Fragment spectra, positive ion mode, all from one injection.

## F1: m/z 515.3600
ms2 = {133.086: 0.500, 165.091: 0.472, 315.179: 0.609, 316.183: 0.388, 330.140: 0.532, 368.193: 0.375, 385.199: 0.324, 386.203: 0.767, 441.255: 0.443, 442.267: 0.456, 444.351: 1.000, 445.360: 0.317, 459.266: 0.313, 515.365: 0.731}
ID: Low-mass fragments fit 165.091 C10H13O2+, 133.086 C6H13O3+. Often a marker: 133.086 (polyethylene glycol unit); isomers are possible. Eluted at 20.5 min.

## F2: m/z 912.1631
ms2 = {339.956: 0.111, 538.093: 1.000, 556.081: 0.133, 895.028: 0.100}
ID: Tentatively 3-Hydroxy-3-methylglutaryl-CoA, CC(O)(CC(=O)O)CC(=O)SCCNC(=O)CCNC(=O)C(O)C(C)(C)COP(=O)(O)OP(=O)(O)OCC1OC(n2cnc3c(N)ncnc32)C(O)C1OP(=O)(O)O (C27H44N7O20P3S, [M+H]+). This scan alone may not settle the call. Eluted at 20.1 min.
Candidates for C27H44N7O20P3S [M+H]+, with the chance of each: 3-Hydroxy-3-methylglutaryl-CoA, CC(O)(CC(=O)O)CC(=O)SCCNC(=O)CCNC(=O)C(O)C(C)(C)COP(=O)(O)OP(=O)(O)OCC1OC(n2cnc3c(N)ncnc32)C(O)C1OP(=O)(O)O (0.53); 3-Hydroxyadipyl-CoA, CC(C)(COP(=O)(O)OP(=O)(O)OCC1OC(n2cnc3c(N)ncnc32)C(O)C1OP(=O)(O)O)C(O)C(=O)NCCC(=O)NCCSC(=O)CC(O)CCC(=O)O (0.05); not listed (0.42)

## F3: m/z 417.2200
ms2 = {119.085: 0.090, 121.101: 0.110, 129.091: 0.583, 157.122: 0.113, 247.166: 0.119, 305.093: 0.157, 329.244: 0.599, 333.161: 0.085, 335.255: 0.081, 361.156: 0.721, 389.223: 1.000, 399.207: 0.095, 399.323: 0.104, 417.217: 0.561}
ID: Low-mass fragments fit 157.122 C9H17O2+, 129.091 C7H13O2+, 121.101 C9H13+, 119.085 C9H11+. Eluted at 20.4 min.

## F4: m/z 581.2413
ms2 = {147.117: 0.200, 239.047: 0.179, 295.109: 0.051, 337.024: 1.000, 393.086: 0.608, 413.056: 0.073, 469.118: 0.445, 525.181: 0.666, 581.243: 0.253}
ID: Neutral losses: C4H8 to 525.181. Low-mass fragments fit 147.117 C11H15+. Candidate ion formulas, none certain: C29H43O8P2+ (100% of fragment height). Eluted at 19.5 min.

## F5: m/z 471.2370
ms2 = {107.049: (0.383, "C7H7O+"), 149.059: (0.216, "C9H9O2+"), 159.080: (0.101, "C11H11O+"), 163.112: (1.000, "C11H15O+"), 205.122: (0.062, "C13H17O2+"), 309.133: (0.244, "C16H21O6+"), 415.174: (0.093, "C23H27O7+ (loss of C4H8)"), 471.237: (0.871, "C27H35O7+ precursor")}
ID: Likely formula C27H34O7 ([M+H]+, ion C27H35O7+). Eluted at 19.4 min.
Candidates for C27H34O7 [M+H]+, with the chance of each: CC(C)(C)c1cc(CCC(=O)OCC2(COC(=O)CCc3ccc(O)cc3)COC2)ccc1O (in silico) (0.17); not listed (0.83)

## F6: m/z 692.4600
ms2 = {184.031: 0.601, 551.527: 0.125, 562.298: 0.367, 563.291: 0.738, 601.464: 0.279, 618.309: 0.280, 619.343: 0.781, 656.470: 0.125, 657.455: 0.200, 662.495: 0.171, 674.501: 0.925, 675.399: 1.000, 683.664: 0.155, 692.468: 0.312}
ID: Best ion formula, uncertain: C41H62N3O6+. This scan alone may not settle the call. Much of the strong signal is not assigned to this ion. Eluted at 19.8 min.

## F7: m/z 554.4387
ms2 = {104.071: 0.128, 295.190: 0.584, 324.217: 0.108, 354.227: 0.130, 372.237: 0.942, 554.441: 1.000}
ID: Candidate ion formulas, none certain: C32H60NO6+ (100% of fragment height). If right, neutral C32H59NO6, [M+H]+. Assuming C32H60NO6+: fragment formulas: 372.237 C19H34NO6+, 354.227 C19H32NO5+, 324.217 C18H30NO4+, 295.190 C17H27O4+, 104.071 C4H10NO2+. Eluted at 19.9 min.

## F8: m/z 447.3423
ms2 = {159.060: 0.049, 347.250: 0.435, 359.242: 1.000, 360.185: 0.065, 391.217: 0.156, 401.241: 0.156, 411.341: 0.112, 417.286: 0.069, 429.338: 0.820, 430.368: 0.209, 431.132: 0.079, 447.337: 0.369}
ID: Best ion formula, uncertain: C26H48NaO4+. This scan alone may not settle the call. Much of the strong signal is not assigned to this ion. Eluted at 19.7 min.

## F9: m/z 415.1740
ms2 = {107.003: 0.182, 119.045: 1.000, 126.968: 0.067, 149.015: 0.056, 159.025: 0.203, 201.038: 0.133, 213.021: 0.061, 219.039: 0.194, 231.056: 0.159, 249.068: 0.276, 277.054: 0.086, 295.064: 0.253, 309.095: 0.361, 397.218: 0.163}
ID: The ion is C23H27O7+. This scan alone may not settle the call. Much of the strong signal is not assigned to this ion. Eluted at 19.5 min.

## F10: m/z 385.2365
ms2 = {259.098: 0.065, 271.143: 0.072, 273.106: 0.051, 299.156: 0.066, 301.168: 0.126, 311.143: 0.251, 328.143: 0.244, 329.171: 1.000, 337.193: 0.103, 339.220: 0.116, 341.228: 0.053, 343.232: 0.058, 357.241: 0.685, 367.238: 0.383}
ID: The ion is C24H33O4+. This scan alone may not settle the call. Much of the strong signal is not assigned to this ion. Eluted at 20.1 min.

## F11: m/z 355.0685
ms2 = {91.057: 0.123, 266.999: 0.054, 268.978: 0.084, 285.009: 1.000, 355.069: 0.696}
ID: Likely siloxane background ion. Eluted at 19.6 min.

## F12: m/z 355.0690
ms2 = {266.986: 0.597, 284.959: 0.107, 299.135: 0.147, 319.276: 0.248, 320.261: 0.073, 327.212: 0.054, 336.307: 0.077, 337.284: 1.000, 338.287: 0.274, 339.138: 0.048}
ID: Likely siloxane background ion. This scan alone may not settle the call. Eluted at 20.7 min.

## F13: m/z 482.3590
ms2 = {104.107: (1.000, "C5H14NO+"), 184.073: (0.172, "C5H15NO4P+"), 482.359: (0.292, "C24H53NO6P+ precursor")}
ID: Likely the lipid LPC O-16:0 (C24H52NO6P, [M+H]+). Eluted at 19.4 min.

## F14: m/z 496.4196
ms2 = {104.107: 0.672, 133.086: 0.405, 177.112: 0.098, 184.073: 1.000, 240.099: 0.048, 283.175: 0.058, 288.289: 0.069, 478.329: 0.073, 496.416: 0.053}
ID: Low-mass fragments fit 133.086 C6H13O3+, 104.107 C5H14NO+. Often a marker: 133.086 (polyethylene glycol unit), 104.107 (choline); isomers are possible. Eluted at 20.8 min.

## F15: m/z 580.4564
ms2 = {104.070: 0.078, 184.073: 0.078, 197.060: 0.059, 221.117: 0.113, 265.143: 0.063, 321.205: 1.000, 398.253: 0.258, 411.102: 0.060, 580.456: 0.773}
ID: Candidate ion formulas, none certain: C34H62NO6+ (93% of fragment height). Assuming C34H62NO6+: main product ions: 398.253 C21H36NO6+, 321.205 C19H29O4+, 265.143 C15H21O4+, 221.117 C13H17O3+, 197.060 C13H9O2+. Eluted at 20.8 min.

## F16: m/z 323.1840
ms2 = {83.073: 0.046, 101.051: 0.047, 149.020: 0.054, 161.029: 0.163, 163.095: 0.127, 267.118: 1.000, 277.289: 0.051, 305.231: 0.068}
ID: Best ion formula, uncertain: C18H27O5+. This scan alone may not settle the call. Much of the strong signal is not assigned to this ion. Eluted at 19.5 min.

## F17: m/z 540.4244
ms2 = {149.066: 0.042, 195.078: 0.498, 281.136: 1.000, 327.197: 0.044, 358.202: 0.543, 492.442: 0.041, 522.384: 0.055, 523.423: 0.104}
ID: Best ion formula, uncertain: C31H58NO6+. This scan alone may not settle the call. Eluted at 20.0 min.

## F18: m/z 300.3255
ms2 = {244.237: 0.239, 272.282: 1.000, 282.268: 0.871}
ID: The ion is C19H42NO+. This scan alone may not settle the call. Much of the strong signal is not assigned to this ion. Eluted at 20.0 min.

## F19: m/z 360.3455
ms2 = {255.192: 0.049, 298.293: 0.066, 304.284: (1.000, "C17H38NO3+ (loss of C4H8)"), 342.264: 0.150}
ID: Best ion formula, uncertain: C21H46NO3+. This scan alone may not settle the call. Eluted at 19.8 min.

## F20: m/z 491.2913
ms2 = {193.158: (0.067, "C13H21O+"), 305.093: (0.149, "C16H18O4P+"), 323.103: (0.370, "C16H20O5P+"), 361.155: (0.439, "C20H26O4P+"), 379.166: (1.000, "C20H28O5P+"), 417.217: (0.095, "C24H34O4P+ (loss of C4H10O)"), 435.228: (0.731, "C24H36O5P+ (loss of C4H8)"), 491.290: (0.264, "C28H44O5P+ precursor")}
ID: Likely formula C28H43O5P ([M+H]+, ion C28H44O5P+). Eluted at 20.2 min.

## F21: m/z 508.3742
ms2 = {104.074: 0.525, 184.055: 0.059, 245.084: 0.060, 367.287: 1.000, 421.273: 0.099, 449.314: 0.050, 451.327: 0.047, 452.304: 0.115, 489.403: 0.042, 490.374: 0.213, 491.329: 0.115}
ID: Best ion formula, uncertain: C26H55NO6P+. This scan alone may not settle the call. Eluted at 19.8 min.

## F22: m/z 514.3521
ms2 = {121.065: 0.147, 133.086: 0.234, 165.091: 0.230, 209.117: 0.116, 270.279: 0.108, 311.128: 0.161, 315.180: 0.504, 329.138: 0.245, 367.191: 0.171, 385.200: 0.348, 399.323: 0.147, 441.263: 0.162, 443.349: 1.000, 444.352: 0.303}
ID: Likely formula C31H44O5 ([M+NH4]+, ion C31H48NO5+). Eluted at 20.6 min.

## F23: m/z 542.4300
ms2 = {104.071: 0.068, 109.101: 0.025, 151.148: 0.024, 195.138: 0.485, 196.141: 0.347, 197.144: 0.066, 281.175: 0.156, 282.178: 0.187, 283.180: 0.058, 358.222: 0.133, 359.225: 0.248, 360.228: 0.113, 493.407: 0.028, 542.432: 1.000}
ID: Low-mass fragments fit 109.101 C8H13+, 104.071 C4H10NO2+. Eluted at 19.9 min.

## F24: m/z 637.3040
ms2 = {109.959: 0.056, 122.845: 0.056, 147.117: (0.175, "C11H15+"), 188.858: 0.050, 219.178: 0.064, 239.046: (0.102, "C11H12O4P+"), 259.169: (0.207, "C17H23O2+"), 337.023: (1.000, "C11H15O8P2+"), 393.086: (0.731, "C15H23O8P2+"), 469.117: (0.408, "C21H27O8P2+"), 525.180: (0.955, "C25H35O8P2+"), 559.320: 0.065, 581.242: (0.661, "C29H43O8P2+ (loss of C4H8)"), 595.724: 0.057}
ID: Likely formula C33H50O8P2 ([M+H]+, ion C33H51O8P2+). Eluted at 20.0 min.
Candidates for C33H50O8P2 [M+H]+, with the chance of each: CC(C)(C)c1ccc(OP2(=O)OCC3(CO2)COP(=O)(Oc2ccc(C(C)(C)C)cc2C(C)(C)C)OC3)c(C(C)(C)C)c1 (0.57); not listed (0.43)

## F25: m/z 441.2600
ms2 = {111.044: (0.044, "C6H7O2+"), 269.117: (0.092, "C17H17O3+"), 311.128: (0.121, "C19H19O4+"), 325.180: (1.000, "C21H25O3+"), 329.138: (0.146, "C19H21O5+"), 367.190: (0.237, "C23H27O4+ (loss of C4H10O)"), 385.200: (0.198, "C23H29O5+ (loss of C4H8)"), 423.253: (0.053, "C27H35O4+ (loss of H2O)"), 441.261: (0.563, "C27H37O5+ precursor")}
ID: Likely formula C27H36O5 ([M+H]+, ion C27H37O5+). Eluted at 20.5 min.

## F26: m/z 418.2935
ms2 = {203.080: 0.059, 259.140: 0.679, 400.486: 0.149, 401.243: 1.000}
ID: Best ion formula, uncertain: C25H40NO4+. This scan alone may not settle the call. Much of the strong signal is not assigned to this ion. Eluted at 19.8 min.

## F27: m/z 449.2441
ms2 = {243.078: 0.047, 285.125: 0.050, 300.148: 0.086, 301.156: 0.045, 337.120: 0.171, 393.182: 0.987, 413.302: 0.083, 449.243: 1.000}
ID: Neutral losses: C4H8 to 393.182. Candidate ion formulas, none certain: C30H34NaO2+ (77% of fragment height). Eluted at 20.8 min.

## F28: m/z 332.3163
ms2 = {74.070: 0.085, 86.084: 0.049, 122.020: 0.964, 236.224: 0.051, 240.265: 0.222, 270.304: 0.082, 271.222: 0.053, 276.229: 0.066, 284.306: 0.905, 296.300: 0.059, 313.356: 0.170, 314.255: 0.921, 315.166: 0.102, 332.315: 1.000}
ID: Best ion formula, uncertain: C19H42NO3+. This scan alone may not settle the call. Eluted at 20.5 min.

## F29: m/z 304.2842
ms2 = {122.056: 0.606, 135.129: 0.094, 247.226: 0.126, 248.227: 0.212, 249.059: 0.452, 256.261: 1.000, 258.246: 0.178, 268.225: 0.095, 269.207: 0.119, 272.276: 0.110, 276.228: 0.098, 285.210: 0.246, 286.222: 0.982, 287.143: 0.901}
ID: Best ion formula, uncertain: C17H38NO3+. This scan alone may not settle the call. Much of the strong signal is not assigned to this ion. Eluted at 20.4 min.

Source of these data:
Species: Homo sapiens
MS platform: LTQ Orbitrap Velos
Preparation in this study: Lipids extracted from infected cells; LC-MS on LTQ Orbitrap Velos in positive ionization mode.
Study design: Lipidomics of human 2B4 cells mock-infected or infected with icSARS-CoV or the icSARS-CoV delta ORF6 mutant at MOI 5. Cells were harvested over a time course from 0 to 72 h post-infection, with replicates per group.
Strain: 2B4
Dose: MOI 5
Treatment: mock infection
Material: cells
Time: 48 h post-infection
Method: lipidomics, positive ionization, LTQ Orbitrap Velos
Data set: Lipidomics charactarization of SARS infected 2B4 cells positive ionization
